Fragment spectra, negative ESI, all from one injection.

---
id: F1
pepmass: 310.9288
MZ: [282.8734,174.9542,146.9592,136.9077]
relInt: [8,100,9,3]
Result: Likely inorganic or metal-containing ion. tR 16 s. Energy setting: 25.

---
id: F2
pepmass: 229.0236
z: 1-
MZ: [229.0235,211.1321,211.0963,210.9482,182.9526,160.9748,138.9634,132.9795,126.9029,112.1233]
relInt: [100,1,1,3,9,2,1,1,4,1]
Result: Likely inorganic or metal-containing ion. tR 17 s. Energy setting: 25.

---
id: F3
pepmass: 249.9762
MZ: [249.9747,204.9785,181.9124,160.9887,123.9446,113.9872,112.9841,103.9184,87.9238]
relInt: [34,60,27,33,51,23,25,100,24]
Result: Likely inorganic or metal-containing ion. tR 17 s. Energy setting: 25.

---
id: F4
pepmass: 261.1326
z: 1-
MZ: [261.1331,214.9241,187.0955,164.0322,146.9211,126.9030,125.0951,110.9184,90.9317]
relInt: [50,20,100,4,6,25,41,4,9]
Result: Tentative composition C12H21O6-. A better scan would help confirm this. tR 17 s. Energy setting: 25.
Annotated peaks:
- m/z 187.0955 C9H15O4- loss of C3H6O2
- m/z 261.1331 C12H21O6- precursor

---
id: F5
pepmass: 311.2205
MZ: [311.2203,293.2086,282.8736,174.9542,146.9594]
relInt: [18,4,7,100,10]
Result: Tentative composition C18H31O4-. A better scan would help confirm this. Some main peaks are unassigned, so the spectrum may be mixed. The spectrum may be mixed. tR 17 s. Energy setting: 25.

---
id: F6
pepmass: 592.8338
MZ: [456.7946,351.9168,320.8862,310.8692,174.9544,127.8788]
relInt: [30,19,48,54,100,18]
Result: Likely inorganic or metal-containing ion. tR 17 s. Energy setting: 25.

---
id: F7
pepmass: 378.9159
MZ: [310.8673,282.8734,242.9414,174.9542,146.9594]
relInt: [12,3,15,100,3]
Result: Likely inorganic or metal-containing ion. tR 18 s. Energy setting: 25.

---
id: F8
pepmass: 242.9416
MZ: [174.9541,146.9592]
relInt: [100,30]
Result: Likely inorganic or metal-containing ion. A better scan would help confirm this. tR 18 s. Energy setting: 25.

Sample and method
Species: Mus musculus
Instrument: Thermo Q Exactive Plus Orbitrap
Study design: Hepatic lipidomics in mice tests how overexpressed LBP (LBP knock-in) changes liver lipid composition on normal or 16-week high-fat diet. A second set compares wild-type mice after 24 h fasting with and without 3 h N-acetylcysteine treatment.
Method: negative mode, reversed phase C18
Time: 16 weeks
Genotype: LBP overexpression knock-in (LBP KI/KI)
Material: liver
Treatment: normal diet
Data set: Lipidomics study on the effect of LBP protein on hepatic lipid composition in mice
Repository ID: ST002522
